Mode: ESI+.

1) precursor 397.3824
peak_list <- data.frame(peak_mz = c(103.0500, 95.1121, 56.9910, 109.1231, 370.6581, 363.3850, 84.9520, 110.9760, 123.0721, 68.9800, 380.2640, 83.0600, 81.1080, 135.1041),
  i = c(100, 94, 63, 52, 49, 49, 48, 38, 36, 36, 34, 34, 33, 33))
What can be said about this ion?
Not annotated. RT 19.6 min.

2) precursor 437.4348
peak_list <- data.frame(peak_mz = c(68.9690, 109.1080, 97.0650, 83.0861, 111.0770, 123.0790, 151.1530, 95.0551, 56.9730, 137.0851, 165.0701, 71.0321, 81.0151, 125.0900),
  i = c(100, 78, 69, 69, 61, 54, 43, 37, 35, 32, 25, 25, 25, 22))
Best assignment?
Unknown. RT 19.6 min.

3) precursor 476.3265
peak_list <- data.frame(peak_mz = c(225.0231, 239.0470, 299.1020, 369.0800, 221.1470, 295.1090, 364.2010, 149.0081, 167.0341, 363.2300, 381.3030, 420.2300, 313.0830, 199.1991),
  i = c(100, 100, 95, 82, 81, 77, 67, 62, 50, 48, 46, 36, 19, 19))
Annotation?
Likely siloxane background ion. This scan alone may not settle the call. RT 19.6 min.

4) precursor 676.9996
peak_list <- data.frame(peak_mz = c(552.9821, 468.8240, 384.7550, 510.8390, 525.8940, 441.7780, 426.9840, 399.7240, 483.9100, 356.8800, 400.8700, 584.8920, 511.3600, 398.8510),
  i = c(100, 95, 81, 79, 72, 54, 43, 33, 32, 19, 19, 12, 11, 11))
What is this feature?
Likely inorganic or metal-containing ion. RT 19.6 min.

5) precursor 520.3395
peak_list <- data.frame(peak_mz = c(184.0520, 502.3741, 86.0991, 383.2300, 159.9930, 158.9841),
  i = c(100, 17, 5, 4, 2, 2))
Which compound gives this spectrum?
Best ion formula, uncertain: C26H51NO7P+. RT 19.6 min.

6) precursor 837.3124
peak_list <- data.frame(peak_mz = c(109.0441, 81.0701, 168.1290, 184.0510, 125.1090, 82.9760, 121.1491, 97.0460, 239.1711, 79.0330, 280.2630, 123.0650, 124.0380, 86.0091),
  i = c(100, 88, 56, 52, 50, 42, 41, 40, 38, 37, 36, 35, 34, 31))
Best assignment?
Unassigned. RT 19.6 min.

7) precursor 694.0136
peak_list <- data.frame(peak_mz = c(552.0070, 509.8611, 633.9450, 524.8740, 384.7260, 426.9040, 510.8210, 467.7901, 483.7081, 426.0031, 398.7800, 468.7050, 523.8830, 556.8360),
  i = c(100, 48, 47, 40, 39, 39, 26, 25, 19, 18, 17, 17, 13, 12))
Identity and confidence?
Likely inorganic or metal-containing ion. RT 19.6 min.

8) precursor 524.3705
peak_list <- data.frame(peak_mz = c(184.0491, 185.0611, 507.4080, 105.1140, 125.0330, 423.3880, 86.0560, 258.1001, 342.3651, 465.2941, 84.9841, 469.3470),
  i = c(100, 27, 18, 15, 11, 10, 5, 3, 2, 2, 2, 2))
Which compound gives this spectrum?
Best ion formula, uncertain: C26H55NO7P+. RT 19.6 min.

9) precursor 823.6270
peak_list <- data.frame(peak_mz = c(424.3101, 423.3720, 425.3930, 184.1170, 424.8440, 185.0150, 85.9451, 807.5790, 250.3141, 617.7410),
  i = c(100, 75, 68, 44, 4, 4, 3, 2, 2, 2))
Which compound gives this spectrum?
Best ion formula, uncertain: C46H88NaO10+. This scan alone may not settle the call. Some main peaks are unassigned, so the spectrum may be mixed. RT 19.6 min.

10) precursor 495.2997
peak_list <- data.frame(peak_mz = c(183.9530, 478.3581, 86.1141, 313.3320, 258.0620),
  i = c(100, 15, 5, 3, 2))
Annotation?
Best ion formula, uncertain: C29H45NaO3P+. This ion alone may not settle the call. Some main peaks are unassigned, so the spectrum may be mixed. RT 19.6 min.

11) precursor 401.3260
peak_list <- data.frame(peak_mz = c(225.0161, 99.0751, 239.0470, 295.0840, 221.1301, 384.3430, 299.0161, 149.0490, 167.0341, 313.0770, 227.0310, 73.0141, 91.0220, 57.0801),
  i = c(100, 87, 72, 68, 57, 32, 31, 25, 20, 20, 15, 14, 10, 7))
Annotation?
Ion formula C23H45O5+; adduct and structure open. This scan alone may not settle the call. Some main peaks are unassigned, so the spectrum may be mixed. RT 19.6 min.

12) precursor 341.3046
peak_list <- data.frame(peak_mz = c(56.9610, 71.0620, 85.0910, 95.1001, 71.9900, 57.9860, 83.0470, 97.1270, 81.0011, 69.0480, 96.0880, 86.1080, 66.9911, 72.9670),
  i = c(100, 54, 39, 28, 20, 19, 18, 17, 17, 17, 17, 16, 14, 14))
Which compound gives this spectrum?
Best ion formula, uncertain: C21H41O3+. This scan alone may not settle the call. Some main peaks are unassigned, so the spectrum may be mixed. RT 19.6 min.

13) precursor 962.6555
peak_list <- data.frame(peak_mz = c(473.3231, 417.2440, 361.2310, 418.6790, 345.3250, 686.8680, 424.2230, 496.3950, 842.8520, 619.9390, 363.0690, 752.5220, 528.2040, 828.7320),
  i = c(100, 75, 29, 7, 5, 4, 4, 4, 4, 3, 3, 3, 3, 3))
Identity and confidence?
Best ion formula, uncertain: C58H94NO6P2+. This ion alone may not settle the call. RT 19.6 min.

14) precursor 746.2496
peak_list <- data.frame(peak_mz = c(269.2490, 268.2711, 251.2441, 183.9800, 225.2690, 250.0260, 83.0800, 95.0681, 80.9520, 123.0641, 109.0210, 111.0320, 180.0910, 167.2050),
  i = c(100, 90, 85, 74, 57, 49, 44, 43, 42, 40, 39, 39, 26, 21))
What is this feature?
Unknown. RT 19.6 min.

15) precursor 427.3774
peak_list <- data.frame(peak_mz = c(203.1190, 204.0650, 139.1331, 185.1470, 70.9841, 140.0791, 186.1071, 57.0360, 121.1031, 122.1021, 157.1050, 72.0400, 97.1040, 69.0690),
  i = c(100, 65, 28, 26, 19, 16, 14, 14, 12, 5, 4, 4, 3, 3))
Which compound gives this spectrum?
Best ion formula, uncertain: C26H51O4+. This scan alone may not settle the call. Some main peaks are unassigned, so the spectrum may be mixed. RT 19.6 min.

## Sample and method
Species: Homo sapiens
Acquired on: Orbitrap Eclipse
Preparation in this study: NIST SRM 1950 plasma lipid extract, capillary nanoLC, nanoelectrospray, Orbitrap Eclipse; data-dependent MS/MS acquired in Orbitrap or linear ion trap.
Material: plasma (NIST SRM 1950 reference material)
Method: MS/MS in quadrupole linear ion trap
Study: Maximizing MS/MS Acquisition for Lipidomics Using Capillary Separation and Orbitrap Tribrid Mass Spectrometer
MassIVE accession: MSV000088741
